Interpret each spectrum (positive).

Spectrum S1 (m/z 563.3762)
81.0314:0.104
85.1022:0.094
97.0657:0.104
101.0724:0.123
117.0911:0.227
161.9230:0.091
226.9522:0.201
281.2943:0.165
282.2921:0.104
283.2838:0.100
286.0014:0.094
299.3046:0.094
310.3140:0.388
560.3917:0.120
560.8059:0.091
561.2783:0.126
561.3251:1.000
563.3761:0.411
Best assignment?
By mass alone: 97.0657 C6H9O+, 85.1022 C6H13+. Retention 520 s.

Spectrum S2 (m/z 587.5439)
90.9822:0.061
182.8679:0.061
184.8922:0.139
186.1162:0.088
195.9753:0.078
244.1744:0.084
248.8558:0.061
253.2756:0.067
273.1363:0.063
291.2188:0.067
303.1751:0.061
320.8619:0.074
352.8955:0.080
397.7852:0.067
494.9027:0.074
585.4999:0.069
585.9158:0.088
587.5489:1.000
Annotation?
Ion formula probably C36H72N2NaO2+. This ion alone may not settle the call. Retention 522 s.

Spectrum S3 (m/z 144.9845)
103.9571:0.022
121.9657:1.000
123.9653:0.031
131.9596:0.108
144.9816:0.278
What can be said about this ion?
Ion formula probably C5H2N2NaS+. A better scan would help confirm this. Some main peaks are unassigned, so the spectrum may be mixed. Retention 523 s.

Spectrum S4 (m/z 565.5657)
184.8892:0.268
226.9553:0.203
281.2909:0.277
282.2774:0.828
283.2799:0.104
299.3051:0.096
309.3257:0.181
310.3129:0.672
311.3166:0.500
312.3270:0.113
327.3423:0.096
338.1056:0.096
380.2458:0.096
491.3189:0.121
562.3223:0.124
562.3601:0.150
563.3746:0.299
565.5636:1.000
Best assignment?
Ion formula probably C36H73N2O2+. Retention 524 s.

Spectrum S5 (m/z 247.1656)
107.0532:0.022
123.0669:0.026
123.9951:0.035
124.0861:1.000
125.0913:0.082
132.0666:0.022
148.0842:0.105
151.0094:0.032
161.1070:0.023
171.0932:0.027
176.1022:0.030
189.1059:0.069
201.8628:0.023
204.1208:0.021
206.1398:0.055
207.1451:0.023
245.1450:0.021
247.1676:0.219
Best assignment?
Composition C12H19N6+; not identified further. A better scan would help confirm this. Retention 525 s.

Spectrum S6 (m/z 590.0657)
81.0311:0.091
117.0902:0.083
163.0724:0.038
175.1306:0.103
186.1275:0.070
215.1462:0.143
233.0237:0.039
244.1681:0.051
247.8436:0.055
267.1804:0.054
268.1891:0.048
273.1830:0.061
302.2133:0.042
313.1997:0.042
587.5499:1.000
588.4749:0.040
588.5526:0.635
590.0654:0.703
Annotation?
Likely inorganic or metal-containing ion. A better scan would help confirm this. Retention 527 s.

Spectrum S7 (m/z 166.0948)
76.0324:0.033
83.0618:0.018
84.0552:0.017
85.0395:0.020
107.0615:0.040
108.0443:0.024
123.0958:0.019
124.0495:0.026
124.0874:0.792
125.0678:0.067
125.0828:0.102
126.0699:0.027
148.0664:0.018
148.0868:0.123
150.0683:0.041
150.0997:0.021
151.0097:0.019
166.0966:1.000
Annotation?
Main product ions: 148.0868 C8H10N3+, 124.0874 C6H10N3+. Likely formula C8H11N3O ([M+H]+, ion C8H12N3O+). Retention 530 s.
Structure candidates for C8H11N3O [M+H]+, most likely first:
- CC(=O)Nc1ccc(C)c(N)n1 (in silico), p=0.08
- CC(=O)Nc1cc(C)cc(N)n1 (in silico), p=0.04
- CC(=O)Nc1nc(N)ccc1C (in silico), p=0.03
- something else, p=0.85

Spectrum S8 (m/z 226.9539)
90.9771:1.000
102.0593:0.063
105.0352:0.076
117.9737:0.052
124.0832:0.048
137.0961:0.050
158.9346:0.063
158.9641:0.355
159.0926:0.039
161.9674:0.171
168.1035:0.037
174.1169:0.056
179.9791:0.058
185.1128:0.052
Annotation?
Likely inorganic or metal-containing ion. Retention 532 s.

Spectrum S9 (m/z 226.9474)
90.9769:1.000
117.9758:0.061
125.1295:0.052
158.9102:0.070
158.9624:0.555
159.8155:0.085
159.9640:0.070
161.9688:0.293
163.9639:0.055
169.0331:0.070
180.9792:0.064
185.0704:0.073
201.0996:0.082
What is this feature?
Likely inorganic or metal-containing ion. A better scan would help confirm this. Retention 533 s.

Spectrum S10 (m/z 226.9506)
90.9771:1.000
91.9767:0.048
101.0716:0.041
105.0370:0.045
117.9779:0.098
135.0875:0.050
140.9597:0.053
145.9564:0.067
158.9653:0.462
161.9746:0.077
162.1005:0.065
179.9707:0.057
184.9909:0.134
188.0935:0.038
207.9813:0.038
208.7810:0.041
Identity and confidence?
Likely salt cluster ion: C3H3O6Na4+. A better scan would help confirm this. Retention 533 s.

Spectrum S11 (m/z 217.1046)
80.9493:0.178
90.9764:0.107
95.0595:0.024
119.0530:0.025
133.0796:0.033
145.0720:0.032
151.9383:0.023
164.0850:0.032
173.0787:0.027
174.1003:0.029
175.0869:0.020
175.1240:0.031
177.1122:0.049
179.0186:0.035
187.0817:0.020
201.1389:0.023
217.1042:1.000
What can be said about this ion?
Likely inorganic or metal-containing ion. A better scan would help confirm this. Retention 539 s.

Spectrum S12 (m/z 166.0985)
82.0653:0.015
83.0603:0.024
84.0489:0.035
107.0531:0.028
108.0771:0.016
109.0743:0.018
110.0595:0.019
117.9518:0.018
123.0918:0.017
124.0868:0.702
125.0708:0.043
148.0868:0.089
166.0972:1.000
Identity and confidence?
Main product ions: 148.0868 C8H10N3+, 125.0708 C6H9N2O+, 124.0868 C6H10N3+. Likely formula C8H11N3O ([M+H]+, ion C8H12N3O+). Retention 540 s.
Structure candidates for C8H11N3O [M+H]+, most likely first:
- N-(2,4-diaminophenyl)acetamide, CC(=O)Nc1ccc(N)cc1N, p=0.06
- CC(=O)Nc1ccc(C)c(N)n1 (in silico), p=0.05
- CC(=O)Nc1nc(N)ccc1C (in silico), p=0.04
- CC(=O)Nc1cc(C)cc(N)n1 (in silico), p=0.04
- something else, p=0.81

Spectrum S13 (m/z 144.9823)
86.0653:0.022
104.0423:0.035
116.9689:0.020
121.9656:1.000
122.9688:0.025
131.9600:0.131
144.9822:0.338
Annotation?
Likely inorganic or metal-containing ion. Retention 541 s.

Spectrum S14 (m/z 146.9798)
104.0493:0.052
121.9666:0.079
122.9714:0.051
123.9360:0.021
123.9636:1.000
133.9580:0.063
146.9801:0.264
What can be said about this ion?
Likely inorganic or metal-containing ion. Retention 543 s.

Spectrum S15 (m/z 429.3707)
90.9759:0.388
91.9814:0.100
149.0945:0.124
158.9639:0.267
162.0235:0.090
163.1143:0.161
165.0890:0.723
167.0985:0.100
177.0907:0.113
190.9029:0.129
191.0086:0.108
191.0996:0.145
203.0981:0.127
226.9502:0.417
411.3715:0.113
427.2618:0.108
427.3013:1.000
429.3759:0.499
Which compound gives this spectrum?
Composition C29H49O2+; not identified further. A better scan would help confirm this. Some main peaks are unassigned, so the spectrum may be mixed. Retention 545 s.

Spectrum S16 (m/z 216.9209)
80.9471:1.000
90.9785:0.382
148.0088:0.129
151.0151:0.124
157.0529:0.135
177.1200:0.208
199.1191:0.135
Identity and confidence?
Likely salt cluster ion: C2O2ClF3Na3+. A better scan would help confirm this. Retention 548 s.

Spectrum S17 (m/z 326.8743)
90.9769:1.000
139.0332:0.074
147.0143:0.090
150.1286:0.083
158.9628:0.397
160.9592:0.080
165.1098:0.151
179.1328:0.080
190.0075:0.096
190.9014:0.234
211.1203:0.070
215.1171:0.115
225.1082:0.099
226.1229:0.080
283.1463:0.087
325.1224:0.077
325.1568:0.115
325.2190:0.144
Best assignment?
Likely salt cluster ion: C2H4O4Cl2F3Na3K+. A better scan would help confirm this. Retention 548 s.

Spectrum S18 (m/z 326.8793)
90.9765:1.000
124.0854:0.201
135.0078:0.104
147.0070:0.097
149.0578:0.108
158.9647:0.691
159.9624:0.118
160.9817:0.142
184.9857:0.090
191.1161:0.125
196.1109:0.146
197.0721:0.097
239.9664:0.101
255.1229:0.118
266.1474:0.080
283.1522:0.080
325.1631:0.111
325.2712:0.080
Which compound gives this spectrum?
Likely salt cluster ion: C2H4O4Cl2F3Na3K+. A better scan would help confirm this. Retention 550 s.

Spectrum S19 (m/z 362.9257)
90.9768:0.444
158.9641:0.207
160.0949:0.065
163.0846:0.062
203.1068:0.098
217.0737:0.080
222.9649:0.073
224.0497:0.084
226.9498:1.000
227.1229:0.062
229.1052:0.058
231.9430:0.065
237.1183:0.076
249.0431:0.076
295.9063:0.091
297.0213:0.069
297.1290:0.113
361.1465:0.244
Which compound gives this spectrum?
Likely inorganic or metal-containing ion. Retention 550 s.

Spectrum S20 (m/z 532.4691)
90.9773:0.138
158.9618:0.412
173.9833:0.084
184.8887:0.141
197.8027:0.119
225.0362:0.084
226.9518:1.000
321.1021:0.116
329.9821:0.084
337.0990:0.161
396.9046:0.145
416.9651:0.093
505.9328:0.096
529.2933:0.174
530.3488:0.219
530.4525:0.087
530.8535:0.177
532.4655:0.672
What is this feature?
Composition C32H63NNaO3+; not identified further. This ion alone may not settle the call. Some main peaks are unassigned, so the spectrum may be mixed. Retention 551 s.

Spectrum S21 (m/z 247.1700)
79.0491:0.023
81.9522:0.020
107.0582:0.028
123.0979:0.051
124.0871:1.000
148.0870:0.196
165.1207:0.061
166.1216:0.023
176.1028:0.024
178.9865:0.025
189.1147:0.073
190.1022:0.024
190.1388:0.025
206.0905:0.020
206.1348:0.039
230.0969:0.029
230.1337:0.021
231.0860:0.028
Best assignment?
Ion formula probably C16H23O2+. A better scan would help confirm this. Retention 554 s.

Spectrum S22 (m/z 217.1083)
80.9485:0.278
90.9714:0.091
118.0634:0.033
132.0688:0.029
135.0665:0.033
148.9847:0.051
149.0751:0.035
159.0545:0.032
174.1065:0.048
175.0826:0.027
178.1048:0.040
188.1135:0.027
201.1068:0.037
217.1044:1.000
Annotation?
Likely inorganic or metal-containing ion. A better scan would help confirm this. Retention 558 s.

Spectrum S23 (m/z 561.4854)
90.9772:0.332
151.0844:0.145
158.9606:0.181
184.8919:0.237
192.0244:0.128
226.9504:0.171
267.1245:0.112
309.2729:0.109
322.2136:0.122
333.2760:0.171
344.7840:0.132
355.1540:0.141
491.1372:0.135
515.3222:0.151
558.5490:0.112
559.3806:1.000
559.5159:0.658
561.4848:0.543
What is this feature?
Ion formula probably C34H66NaO4+. This ion alone may not settle the call. Some main peaks are unassigned, so the spectrum may be mixed. Retention 558 s.

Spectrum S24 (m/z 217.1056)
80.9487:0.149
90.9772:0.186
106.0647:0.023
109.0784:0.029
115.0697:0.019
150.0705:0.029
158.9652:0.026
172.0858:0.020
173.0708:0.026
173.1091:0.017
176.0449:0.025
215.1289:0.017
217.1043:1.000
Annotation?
Likely inorganic or metal-containing ion. A better scan would help confirm this. Retention 559 s.

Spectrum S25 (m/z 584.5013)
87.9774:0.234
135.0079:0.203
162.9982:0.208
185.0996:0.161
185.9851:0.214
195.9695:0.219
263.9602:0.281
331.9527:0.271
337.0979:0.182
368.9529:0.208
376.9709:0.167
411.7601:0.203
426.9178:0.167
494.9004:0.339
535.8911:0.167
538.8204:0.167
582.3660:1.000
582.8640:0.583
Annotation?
Composition C36H67NNaO3+; not identified further. This ion alone may not settle the call. Some main peaks are unassigned, so the spectrum may be mixed. Retention 561 s.

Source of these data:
Sample origin: Homo sapiens
Mass spectrometer: impact
Run details: material: feces; time: day 0; method: C18 reverse phase, ESI positive, Maxis Impact HD; clinical group: healthy; extract: ethanol-water (9:1)
Study: Malawi Legume Study
MassIVE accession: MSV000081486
